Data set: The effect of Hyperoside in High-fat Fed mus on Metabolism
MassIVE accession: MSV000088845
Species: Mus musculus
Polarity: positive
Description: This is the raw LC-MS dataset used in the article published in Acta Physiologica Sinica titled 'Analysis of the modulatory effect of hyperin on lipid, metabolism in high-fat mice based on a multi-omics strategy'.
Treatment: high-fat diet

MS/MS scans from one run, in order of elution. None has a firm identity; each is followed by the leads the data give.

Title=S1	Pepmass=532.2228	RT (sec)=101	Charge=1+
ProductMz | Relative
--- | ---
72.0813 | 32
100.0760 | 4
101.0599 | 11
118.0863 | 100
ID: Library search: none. Formula: undetermined. Small ions: 118.0863 C5H12NO2+, 101.0599 C5H9O2+.

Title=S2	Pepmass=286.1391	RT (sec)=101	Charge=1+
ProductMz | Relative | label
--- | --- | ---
70.0657 | 43 | C4H8N+
84.0811 | 4 | 
116.0706 | 3 | 
124.0393 | 8 | C6H6NO2+ (loss of C6H14N2O3)
127.0865 | 100 | C6H11N2O+ (loss of C6H9NO4)
132.0654 | 4 | C5H10NO3+ (loss of C7H10N2O2)
154.0967 | 4 | C7H12N3O+ (loss of C5H8O4)
155.0812 | 40 | C7H11N2O2+ (loss of C5H9NO3)
156.0768 | 3 | 
189.0868 | 11 | C7H13N2O4+ (loss of C5H7NO)
229.1174 | 4 | C10H17N2O4+ (loss of C2H3NO)
240.1333 | 4 | 
ID: [M+H]+ of C12H19N3O5; probably Glycyl-prolyl-hydroxyproline, NCC(=O)N1CCCC1C(=O)N1CC(O)CC1C(=O)O or a near isomer. Class: Carboxylic acids and derivatives. Estimated probability 0.77.
Candidates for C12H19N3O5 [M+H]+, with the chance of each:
  Glycyl-prolyl-hydroxyproline, NCC(=O)N1CCCC1C(=O)N1CC(O)CC1C(=O)O (77%)
  Gly-Pro-Hyp, NCC(=O)N1CCCC1C(=O)N1CCC(O)C1C(=O)O (3%)
  none of these (20%)

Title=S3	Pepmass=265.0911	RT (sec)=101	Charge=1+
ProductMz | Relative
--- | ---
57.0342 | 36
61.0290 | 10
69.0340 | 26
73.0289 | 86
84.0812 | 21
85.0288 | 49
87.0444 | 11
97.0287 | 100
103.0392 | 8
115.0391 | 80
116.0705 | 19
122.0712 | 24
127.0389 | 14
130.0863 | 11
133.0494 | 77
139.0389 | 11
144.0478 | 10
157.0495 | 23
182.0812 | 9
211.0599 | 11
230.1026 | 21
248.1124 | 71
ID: The ion at 133.0494 would be the monomer if this is a proton-bound dimer. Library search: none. Formula: undetermined. Mass differences fit 3 H2O to 211.0599, C5H8O4 to 133.0494, C6H12O6 to 85.0288. Small ions: 157.0495 C7H9O4+, 139.0389 C7H7O3+, 133.0494 C5H9O4+, 130.0863 C6H12NO2+, 127.0389 C6H7O3+, 122.0712 C6H8N3+, 116.0705 C5H10NO2+, 115.0391 C5H7O3+, 103.0392 C4H7O3+, 97.0287 C5H5O2+, 87.0444 C4H7O2+, 85.0288 C4H5O2+, 84.0812 C5H10N+. Possible markers: 84.0812 (lysine or pipecolate immonium).

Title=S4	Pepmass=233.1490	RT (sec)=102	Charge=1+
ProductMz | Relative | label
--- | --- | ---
60.0814 | 6 | C3H10N+ (loss of C7H11NO4)
70.0657 | 6 | C4H8N+ (loss of C6H13NO4)
72.0813 | 15 | C4H10N+ (loss of C6H11NO4)
74.0605 | 4 | C3H8NO+ (loss of C7H13NO3)
84.0812 | 7 | C5H10N+ (loss of C5H11NO4)
86.0968 | 5 | C5H12N+ (loss of C5H9NO4)
100.0759 | 6 | C5H10NO+ (loss of C5H11NO3)
101.0793 | 4 | 
115.0868 | 3 | C5H11N2O+ (loss of C5H10O3)
116.0707 | 7 | C5H10NO2+ (loss of C5H11NO2)
126.0915 | 3 | C7H12NO+ (loss of C3H9NO3)
130.0497 | 3 | C5H8NO3+ (loss of C5H13NO)
132.0654 | 10 | C5H10NO3+ (loss of C5H11NO)
147.0136 | 15 | 
161.0295 | 4 | 
174.0757 | 3 | C7H12NO4+ (loss of C3H9N)
180.1014 | 4 | C10H14NO2+ (loss of 2 H2O + NH3)
183.1127 | 12 | C9H15N2O2+ (loss of CH6O2)
187.1444 | 4 | C9H19N2O2+ (loss of CH2O2)
216.0888 | 4 | 
216.1225 | 24 | C10H18NO4+ (loss of NH3)
233.1490 | 100 | precursor
ID: Tentatively NCCCCNC(CCCC(=O)O)C(=O)O (C10H20N2O4, [M+H]+). Estimated probability 0.54.
Candidates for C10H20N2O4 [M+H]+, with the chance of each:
  NCCCCNC(CCCC(=O)O)C(=O)O (54%)
  3-hydroxybutyroyl lysine, CC(O)CC(=O)NC(CCCCN)C(=O)O (in silico) (3%)
  none of these (43%)

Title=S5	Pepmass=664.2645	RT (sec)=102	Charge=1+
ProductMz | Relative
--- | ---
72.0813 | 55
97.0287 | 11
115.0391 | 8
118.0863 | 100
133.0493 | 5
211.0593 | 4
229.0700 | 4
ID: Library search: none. Formula: undetermined. Small ions: 118.0863 C5H12NO2+, 115.0391 C5H7O3+, 97.0287 C5H5O2+.

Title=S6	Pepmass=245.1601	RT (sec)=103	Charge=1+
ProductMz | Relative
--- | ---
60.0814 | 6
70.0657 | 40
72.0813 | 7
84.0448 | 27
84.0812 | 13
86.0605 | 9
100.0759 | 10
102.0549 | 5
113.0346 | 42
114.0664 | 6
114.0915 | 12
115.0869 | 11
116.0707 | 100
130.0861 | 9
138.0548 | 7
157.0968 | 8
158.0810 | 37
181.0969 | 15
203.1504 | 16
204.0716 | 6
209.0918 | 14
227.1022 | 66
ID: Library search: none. Formula: undetermined. Mass differences fit C2H2O to 203.1504. Small ions: 158.0810 C7H12NO3+, 157.0968 C7H13N2O2+, 130.0861 C6H12NO2+, 116.0707 C5H10NO2+, 115.0869 C5H11N2O+, 114.0915 C6H12NO+, 114.0664 C4H8N3O+, 113.0346 C4H5N2O2+, 102.0549 C4H8NO2+, 100.0759 C5H10NO+, 84.0812 C5H10N+, 84.0448 C4H6NO+. Possible markers: 84.0448 (glutamate or glutamine fragment).

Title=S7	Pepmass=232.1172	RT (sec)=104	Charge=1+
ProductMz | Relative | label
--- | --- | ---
70.0658 | 9 | C4H8N+ (loss of C6H10O5)
72.0813 | 40 | C4H10N+ (loss of C6H8O5)
84.0811 | 9 | C5H10N+ (loss of C5H8O5)
88.0397 | 9 | C3H6NO2+ (loss of C7H12O3)
100.0759 | 100 | C5H10NO+ (loss of C5H8O4)
101.0792 | 74 | 
114.0915 | 10 | C6H12NO+ (loss of C4H6O4)
115.0947 | 8 | 
116.0707 | 28 | C5H10NO2+ (loss of C5H8O3)
117.0741 | 10 | 
131.0576 | 14 | 
132.0654 | 31 | C5H10NO3+ (loss of C5H8O2)
150.0910 | 8 | C9H12NO+ (loss of CH6O4)
168.1017 | 24 | C9H14NO2+ (loss of CH2O2 + H2O)
174.0757 | 10 | C7H12NO4+ (loss of C3H6O)
186.1122 | 92 | C9H16NO3+ (loss of CH2O2)
196.0601 | 11 | 
197.0637 | 12 | 
204.1226 | 15 | C9H18NO4+ (loss of CO)
214.1070 | 48 | C10H16NO4+ (loss of H2O)
214.1624 | 9 | 
232.1171 | 36 | precursor
ID: Tentatively CC(C)C(C(=O)O)N1CC(O)CC1C(=O)O or a related isomer (C10H17NO5, [M+H]+). Class: Carboxylic acids and derivatives. Estimated probability 0.51.
Candidates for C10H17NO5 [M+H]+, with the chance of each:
  CC(C)C(C(=O)O)N1CC(O)CC1C(=O)O (29%)
  none of these (71%)

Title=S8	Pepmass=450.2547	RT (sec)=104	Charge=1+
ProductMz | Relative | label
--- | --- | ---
70.0657 | 10 | C4H8N+
72.0812 | 23 | C4H10N+
115.0389 | 8 | C5H7O3+
116.0704 | 18 | C5H10NO2+
118.0858 | 31 | C5H12NO2+
137.0453 | 64 | 
159.0268 | 8 | 
165.0544 | 26 | C9H9O3+
175.1187 | 100 | C6H15N4O2+
182.0812 | 25 | C9H12NO3+
230.1378 | 8 | C11H20NO4+
288.2021 | 75 | C12H26N5O3+ (loss of C6H10O5)
296.0735 | 8 | 
312.2026 | 9 | C14H26N5O3+ (loss of C4H10O5)
314.0854 | 44 | 
330.2137 | 49 | C14H28N5O4+ (loss of C4H8O4)
342.2144 | 7 | 
354.2093 | 7 | 
396.2238 | 9 | C18H30N5O5+ (loss of 3 H2O)
414.2334 | 81 | C18H32N5O6+ (loss of 2 H2O)
432.2439 | 16 | C18H34N5O7+ (loss of H2O)
450.2562 | 96 | precursor
ID: Best ion formula, uncertain: C18H36N5O8+. Class: Carboxylic acids and derivatives. Estimated probability 0.83.
